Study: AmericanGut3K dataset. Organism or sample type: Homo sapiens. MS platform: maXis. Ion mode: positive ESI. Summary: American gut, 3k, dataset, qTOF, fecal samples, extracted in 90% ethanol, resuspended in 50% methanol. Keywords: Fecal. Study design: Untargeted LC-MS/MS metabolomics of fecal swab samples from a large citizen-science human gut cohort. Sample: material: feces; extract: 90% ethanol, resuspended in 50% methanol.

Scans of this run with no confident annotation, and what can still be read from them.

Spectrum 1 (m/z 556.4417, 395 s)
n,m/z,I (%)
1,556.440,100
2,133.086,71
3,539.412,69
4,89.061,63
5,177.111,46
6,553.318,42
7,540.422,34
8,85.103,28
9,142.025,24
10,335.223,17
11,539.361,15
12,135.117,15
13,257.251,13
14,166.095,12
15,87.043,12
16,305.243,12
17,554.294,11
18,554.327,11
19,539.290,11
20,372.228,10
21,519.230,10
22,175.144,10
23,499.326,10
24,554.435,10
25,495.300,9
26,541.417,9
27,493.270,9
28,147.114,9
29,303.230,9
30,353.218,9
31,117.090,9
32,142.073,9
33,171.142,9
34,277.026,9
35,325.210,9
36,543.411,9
C28H62NO9+; most likely C28H58O9 as [M+NH4]+. No structure assigned.

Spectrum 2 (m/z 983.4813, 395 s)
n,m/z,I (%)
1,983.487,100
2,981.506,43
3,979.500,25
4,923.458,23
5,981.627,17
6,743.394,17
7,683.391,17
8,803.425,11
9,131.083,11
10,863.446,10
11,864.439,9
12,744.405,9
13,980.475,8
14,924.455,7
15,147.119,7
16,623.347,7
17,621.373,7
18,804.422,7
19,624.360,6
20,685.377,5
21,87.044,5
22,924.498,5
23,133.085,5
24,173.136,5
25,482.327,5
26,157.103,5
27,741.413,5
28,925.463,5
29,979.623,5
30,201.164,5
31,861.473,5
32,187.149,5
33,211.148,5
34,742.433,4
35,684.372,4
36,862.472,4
Ion formula probably C47H76NaO20+.
Peak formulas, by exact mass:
  983.487 C47H76NaO20+ precursor
  923.458 C45H72NaO18+ (loss of C2H4O2)
  864.439 C41H68O19+•
  863.446 C45H67O16+ (loss of C2H9NaO4)
  861.473 C39H73O20+ (loss of C8H3Na)
  804.422 C41H65NaO14+•
  743.394 C39H60NaO12+
  684.372 C35H56O13+•
  624.360 C35H53NaO8+•
  623.347 C26H55O16+
  621.373 C36H54NaO7+
  211.148 C16H19+
  201.164 C15H21+
  187.149 C14H19+
  87.044 C4H7O2+

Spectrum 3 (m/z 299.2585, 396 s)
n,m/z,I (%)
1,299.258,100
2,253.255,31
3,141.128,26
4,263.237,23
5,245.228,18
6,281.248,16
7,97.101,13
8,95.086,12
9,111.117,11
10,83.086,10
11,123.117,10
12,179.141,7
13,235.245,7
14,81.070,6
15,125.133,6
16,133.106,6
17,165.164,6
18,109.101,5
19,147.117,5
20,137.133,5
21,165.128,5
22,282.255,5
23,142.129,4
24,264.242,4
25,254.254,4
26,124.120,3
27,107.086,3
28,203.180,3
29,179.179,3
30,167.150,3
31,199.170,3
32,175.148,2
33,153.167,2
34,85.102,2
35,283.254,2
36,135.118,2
C18H35O3+; most likely C18H34O3 as [M+H]+. No structure assigned.
Peak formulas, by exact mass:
  299.258 C18H35O3+ precursor
  281.248 C18H33O2+ (loss of H2O)
  263.237 C18H31O+ (loss of 2 H2O)
  203.180 C15H23+ (loss of C3H12O3)
  199.170 C12H23O2+ (loss of C6H12O)
  179.179 C13H23+ (loss of C5H12O3)
  165.164 C12H21+ (loss of C6H14O3)
  147.117 C11H15+ (loss of C7H20O3)
  141.128 C9H17O+ (loss of C9H18O2)
  137.133 C10H17+ (loss of C8H18O3)
  123.117 C9H15+ (loss of C9H20O3)
  111.117 C8H15+ (loss of C10H20O3)
  109.101 C8H13+ (loss of C10H22O3)
  107.086 C8H11+ (loss of C10H24O3)
  97.101 C7H13+
  95.086 C7H11+
  85.102 C6H13+
  83.086 C6H11+
  81.070 C6H9+
Structure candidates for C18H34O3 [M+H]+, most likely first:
  10-Oxooctadecanoic acid, CCCCCCCCC(=O)CCCCCCCCC(=O)O, p=0.26
  FA 18:1+1O, CCCCCCCCC1OC1CCCCCCCC(=O)O, p=0.05
  other, p=0.69

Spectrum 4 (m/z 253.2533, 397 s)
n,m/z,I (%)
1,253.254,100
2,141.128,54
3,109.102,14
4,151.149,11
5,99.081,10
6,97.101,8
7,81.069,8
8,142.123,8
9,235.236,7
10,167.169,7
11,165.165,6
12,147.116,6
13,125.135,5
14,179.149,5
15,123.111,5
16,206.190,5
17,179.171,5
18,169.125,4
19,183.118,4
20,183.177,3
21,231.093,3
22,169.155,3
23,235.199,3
By mass alone: 97.101 C7H13+, 81.069 C6H9+. No formula scored well. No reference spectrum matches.

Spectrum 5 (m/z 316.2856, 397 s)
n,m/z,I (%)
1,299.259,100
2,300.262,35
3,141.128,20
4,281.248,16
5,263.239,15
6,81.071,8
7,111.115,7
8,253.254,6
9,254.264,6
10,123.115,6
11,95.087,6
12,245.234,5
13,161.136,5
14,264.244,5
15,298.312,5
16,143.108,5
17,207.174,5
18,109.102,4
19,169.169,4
Mass differences fit NH3 to 299.259, H2O + NH3 to 281.248. By mass alone: 141.128 C9H17O+. No formula scored well. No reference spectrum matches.

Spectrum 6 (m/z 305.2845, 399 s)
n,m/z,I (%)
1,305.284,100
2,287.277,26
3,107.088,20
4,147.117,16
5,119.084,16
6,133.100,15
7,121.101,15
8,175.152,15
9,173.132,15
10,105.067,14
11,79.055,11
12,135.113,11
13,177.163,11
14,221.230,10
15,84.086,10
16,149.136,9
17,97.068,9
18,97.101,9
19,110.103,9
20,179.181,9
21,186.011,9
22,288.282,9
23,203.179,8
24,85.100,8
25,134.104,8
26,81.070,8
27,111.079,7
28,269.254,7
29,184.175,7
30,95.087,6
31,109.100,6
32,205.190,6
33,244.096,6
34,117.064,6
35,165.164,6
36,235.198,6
The ion is C21H37O+.

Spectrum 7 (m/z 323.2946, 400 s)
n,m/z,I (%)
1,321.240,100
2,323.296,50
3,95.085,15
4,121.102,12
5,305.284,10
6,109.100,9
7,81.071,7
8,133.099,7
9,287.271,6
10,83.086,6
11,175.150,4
The ion is C21H39O2+. This scan alone may not settle the call.

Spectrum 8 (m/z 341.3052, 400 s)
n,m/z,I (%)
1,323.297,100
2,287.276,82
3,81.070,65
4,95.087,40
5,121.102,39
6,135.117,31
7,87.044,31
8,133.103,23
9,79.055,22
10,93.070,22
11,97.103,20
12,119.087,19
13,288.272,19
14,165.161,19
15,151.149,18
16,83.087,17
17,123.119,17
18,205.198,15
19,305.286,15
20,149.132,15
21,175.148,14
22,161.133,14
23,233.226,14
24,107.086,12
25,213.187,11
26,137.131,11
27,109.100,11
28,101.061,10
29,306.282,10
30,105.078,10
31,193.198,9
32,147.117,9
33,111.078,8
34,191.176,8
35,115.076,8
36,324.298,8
The ion is C21H41O3+. This scan alone may not settle the call.

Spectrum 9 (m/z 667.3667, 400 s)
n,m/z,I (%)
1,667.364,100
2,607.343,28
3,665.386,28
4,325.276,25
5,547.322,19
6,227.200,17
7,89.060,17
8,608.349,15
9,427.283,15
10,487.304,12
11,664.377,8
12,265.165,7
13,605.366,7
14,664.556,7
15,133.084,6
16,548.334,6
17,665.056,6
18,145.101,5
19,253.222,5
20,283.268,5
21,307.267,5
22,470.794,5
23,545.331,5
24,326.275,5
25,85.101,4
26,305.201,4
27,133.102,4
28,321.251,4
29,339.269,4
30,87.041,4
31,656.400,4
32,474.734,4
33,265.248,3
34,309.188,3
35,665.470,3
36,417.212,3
Mass differences fit C2H4O2 to 607.343, C6H12O6 to 487.304. By mass alone: 145.101 C11H13+, 89.060 C4H9O2+, 85.101 C6H13+. Often a marker: 89.060 (polyethylene glycol unit); isomers are possible. No formula scored well. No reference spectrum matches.

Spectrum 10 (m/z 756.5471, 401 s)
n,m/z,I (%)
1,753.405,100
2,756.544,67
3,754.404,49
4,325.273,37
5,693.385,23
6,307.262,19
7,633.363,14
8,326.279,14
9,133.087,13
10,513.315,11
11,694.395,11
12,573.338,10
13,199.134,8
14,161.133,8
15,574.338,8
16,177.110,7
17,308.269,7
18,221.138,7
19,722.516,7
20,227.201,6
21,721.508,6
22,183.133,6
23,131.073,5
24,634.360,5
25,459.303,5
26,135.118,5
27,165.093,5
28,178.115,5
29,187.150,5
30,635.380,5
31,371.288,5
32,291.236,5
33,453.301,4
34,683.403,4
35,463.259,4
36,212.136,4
Ion formula probably C38H78NO13+. This scan alone may not settle the call. Some main peaks are unassigned, so the spectrum may be mixed.

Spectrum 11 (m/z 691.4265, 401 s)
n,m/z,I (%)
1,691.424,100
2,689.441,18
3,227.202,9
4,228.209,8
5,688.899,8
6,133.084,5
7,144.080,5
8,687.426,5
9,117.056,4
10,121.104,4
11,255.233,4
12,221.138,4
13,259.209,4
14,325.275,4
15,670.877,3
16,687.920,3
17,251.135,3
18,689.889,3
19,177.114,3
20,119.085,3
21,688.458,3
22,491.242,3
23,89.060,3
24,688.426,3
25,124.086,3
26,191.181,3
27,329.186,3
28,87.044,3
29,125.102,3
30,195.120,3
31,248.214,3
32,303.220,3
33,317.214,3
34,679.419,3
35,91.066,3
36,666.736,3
Ion formula probably C33H64NaO13+. Another ion of the same compound would help confirm this.

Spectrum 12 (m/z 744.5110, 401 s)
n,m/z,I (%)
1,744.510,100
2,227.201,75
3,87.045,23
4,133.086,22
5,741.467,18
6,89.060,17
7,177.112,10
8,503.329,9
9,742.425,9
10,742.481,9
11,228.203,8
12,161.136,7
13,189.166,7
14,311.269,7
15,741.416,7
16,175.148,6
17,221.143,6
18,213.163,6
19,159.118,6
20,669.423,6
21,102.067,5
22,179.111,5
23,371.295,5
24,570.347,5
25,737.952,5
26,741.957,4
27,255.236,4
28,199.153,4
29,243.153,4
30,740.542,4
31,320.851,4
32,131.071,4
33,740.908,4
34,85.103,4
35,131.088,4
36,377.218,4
Tentatively CCCCCCCCCCCC(=O)OCCOCCOCCOCCOCCOCCOCCOCCOCCOCCOCCOC(C)=O or a related isomer (C36H70O14, [M+NH4]+). Class: Fatty Acyls. This scan alone may not settle the call.
Peak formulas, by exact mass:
  744.510 C36H74NO14+ precursor
  570.347 C26H52NO12+ (loss of C10H22O2)
  377.218 C18H33O8+
  371.295 C25H39O2+
  227.201 C14H27O2+
  213.163 C16H21+
  177.112 C8H17O4+
  175.148 C13H19+
  159.118 C12H15+
  89.060 C4H9O2+
  87.045 C4H7O2+
Structure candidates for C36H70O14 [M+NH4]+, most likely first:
  CCCCCCCCCCCC(=O)OCCOCCOCCOCCOCCOCCOCCOCCOCCOCCOCCOC(C)=O, p=0.66
  other, p=0.34

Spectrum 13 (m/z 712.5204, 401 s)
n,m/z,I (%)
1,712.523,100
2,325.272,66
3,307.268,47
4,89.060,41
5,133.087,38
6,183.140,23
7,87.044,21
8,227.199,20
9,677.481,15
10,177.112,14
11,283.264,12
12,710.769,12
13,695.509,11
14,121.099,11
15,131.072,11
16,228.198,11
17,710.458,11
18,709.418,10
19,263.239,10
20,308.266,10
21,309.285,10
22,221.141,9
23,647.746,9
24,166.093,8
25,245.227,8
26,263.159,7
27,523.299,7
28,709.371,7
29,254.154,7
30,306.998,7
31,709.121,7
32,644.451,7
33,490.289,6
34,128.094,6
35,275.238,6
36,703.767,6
Ion formula probably C36H74NO12+. This scan alone may not settle the call.

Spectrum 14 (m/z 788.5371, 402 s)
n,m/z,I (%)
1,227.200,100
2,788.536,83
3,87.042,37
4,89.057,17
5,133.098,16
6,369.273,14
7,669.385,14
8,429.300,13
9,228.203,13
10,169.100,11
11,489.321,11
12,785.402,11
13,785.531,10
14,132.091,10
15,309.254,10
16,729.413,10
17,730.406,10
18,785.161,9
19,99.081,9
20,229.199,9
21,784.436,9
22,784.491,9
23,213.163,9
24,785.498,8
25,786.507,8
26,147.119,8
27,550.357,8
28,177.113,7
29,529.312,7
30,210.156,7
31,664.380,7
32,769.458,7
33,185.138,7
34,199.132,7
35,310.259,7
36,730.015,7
The ion is C38H78NO15+. This scan alone may not settle the call.

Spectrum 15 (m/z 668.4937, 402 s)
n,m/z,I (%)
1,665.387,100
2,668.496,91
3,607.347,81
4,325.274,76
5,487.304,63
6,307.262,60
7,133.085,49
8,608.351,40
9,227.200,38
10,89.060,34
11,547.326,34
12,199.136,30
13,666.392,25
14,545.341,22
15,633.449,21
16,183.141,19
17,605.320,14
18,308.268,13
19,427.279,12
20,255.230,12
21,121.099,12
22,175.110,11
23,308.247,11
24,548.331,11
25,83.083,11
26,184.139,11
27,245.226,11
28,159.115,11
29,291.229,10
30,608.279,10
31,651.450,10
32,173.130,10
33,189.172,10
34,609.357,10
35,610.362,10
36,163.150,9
Ion formula probably C34H70NO11+. The call may need more than this one scan.

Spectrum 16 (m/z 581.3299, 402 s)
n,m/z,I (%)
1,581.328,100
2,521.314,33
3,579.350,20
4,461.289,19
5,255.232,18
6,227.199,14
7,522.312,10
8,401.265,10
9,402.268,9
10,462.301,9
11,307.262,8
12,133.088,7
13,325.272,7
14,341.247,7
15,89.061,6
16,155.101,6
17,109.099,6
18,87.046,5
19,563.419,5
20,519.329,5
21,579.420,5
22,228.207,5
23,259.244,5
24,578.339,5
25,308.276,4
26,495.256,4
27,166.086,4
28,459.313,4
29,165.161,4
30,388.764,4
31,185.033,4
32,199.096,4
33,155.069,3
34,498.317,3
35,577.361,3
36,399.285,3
Ion formula probably C31H49O10+. This scan alone may not settle the call.
